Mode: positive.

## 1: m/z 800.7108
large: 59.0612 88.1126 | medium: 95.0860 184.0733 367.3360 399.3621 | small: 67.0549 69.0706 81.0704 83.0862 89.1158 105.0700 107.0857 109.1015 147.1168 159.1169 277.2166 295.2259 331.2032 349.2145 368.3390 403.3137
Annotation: Fragments with one fitting formula: 95.0860 C7H11+, 88.1126 C5H14N+, 59.0612 C2H7N2+. tR 683 s.

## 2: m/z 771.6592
large: 59.0612 [C2H7N2+] | medium: 81.0705 [C6H9+] 88.1126 [C5H14N+] 95.0860 [C7H11+] 159.1167 [C12H15+] 279.2319 [C18H31O2+] 367.3360 [C27H43+] 369.3512 403.3113 [C28H39N2+] | small: 67.0549 [C5H7+] 69.0706 71.0862 97.1020 109.1016 [C8H13+] 111.1174 121.1018 123.1173 133.1015 135.1167 147.1168 161.1325 173.1331 280.2361 315.2072 333.2189 368.3385 404.3152 405.3111
Annotation: Ion formula probably C48H87N2O5+. Another ion of the same compound would help confirm this. Estimated probability 0.76. tR 683 s.

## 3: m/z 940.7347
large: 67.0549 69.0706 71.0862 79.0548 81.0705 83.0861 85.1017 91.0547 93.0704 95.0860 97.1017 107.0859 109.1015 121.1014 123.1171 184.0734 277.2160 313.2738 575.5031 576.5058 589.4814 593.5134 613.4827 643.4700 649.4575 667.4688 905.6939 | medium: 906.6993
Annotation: Fragments with one fitting formula: 123.1171 C9H15+, 121.1014 C9H13+, 109.1015 C8H13+, 107.0859 C8H11+, 97.1017 C7H13+, 95.0860 C7H11+, 93.0704 C7H9+, 91.0547 C7H7+, 85.1017 C6H13+, 83.0861 C6H11+, 81.0705 C6H9+, 79.0548 C6H7+, 71.0862 C5H11+, 69.0706 C5H9+, 67.0549 C5H7+. Commonly read as 91.0547 (benzyl or tropylium), though other structures fit. tR 683 s.

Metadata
Sample origin: Homo sapiens
Preparation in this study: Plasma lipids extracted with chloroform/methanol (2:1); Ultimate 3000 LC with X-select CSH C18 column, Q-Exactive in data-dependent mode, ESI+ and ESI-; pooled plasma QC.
Material: plasma
Extract: chloroform/methanol (2:1)
Study: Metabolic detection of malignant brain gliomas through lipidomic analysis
Keywords: Malignant brain gliomas, Lipidomics
